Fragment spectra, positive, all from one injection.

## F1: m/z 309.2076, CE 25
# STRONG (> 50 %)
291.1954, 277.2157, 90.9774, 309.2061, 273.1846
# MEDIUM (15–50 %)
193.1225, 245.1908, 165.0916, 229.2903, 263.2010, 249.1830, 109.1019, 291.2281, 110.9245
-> Low-mass fragments fit 109.1019 C8H13+. Formula: undetermined. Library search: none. The spectrum may be mixed. tR 23.0 min.

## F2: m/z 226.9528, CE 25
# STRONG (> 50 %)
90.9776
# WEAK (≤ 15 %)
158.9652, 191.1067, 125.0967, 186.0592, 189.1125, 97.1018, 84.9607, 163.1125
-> Likely salt cluster ion: C3HO4F3Na3+. The spectrum may be mixed. tR 23.0 min.

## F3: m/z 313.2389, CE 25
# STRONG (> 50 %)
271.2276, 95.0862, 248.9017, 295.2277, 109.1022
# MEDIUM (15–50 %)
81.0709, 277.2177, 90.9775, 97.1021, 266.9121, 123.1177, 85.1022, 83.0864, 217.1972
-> The ion is C18H33O4+. The spectrum may be mixed. tR 23.0 min.
Peak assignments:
  m/z 277.2177 C18H29O2+ loss of 2 H2O
  m/z 217.1972 C16H25+ loss of C2H8O4
  m/z 123.1177 C9H15+ loss of C9H18O4
  m/z 109.1022 C8H13+
  m/z 97.1021 C7H13+
  m/z 95.0862 C7H11+
  m/z 85.1022 C6H13+
  m/z 83.0864 C6H11+
  m/z 81.0709 C6H9+

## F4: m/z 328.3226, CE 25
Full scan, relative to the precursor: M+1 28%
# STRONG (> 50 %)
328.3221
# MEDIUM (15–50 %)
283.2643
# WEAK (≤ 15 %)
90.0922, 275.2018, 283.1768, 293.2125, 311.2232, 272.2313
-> The ion is C20H42NO2+. tR 23.0 min.

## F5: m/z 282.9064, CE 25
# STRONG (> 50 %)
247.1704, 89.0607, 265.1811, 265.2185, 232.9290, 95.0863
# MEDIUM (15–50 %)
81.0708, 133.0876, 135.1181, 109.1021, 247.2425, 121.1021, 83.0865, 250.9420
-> Low-mass fragments fit 81.0708 C6H9+. Formula: undetermined. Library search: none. The spectrum may be mixed. tR 23.0 min.

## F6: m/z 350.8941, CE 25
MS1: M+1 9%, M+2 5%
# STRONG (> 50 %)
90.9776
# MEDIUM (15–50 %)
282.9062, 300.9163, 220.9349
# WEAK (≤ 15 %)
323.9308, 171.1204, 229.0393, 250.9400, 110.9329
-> Likely inorganic or metal-containing ion. tR 23.0 min.

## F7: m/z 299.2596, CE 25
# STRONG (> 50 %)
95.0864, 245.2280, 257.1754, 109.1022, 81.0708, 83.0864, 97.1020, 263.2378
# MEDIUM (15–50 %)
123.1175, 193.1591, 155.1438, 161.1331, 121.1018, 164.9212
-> C18H35O3+; most likely C18H34O3 as [M+H]+. No structure assigned. Class: Fatty Acyls. The spectrum may be mixed. tR 23.0 min.
Chance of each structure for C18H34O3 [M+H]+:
  FA 18:1+1O, CCCCCCCCC1OC1CCCCCCCC(=O)O, p=0.16
  something else, p=0.84
Peak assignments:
  m/z 245.2280 C18H29+ loss of 3 H2O
  m/z 161.1331 C12H17+ loss of C6H18O3
  m/z 155.1438 C10H19O+ loss of C8H16O2
  m/z 123.1175 C9H15+ loss of C9H20O3
  m/z 121.1018 C9H13+ loss of C9H22O3
  m/z 109.1022 C8H13+ loss of C10H22O3
  m/z 97.1020 C7H13+
  m/z 95.0864 C7H11+
  m/z 83.0864 C6H11+
  m/z 81.0708 C6H9+

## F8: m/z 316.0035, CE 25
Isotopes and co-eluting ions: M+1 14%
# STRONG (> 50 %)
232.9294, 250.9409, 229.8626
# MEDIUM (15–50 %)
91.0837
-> Likely inorganic or metal-containing ion. tR 23.0 min.

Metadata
Sample origin: Mus musculus
MS platform: Thermo Q Exactive Plus Orbitrap
Material: liver
Method: positive mode, reversed phase C18
Genotype: wild type
Treatment: normal diet
Time: 16 weeks
This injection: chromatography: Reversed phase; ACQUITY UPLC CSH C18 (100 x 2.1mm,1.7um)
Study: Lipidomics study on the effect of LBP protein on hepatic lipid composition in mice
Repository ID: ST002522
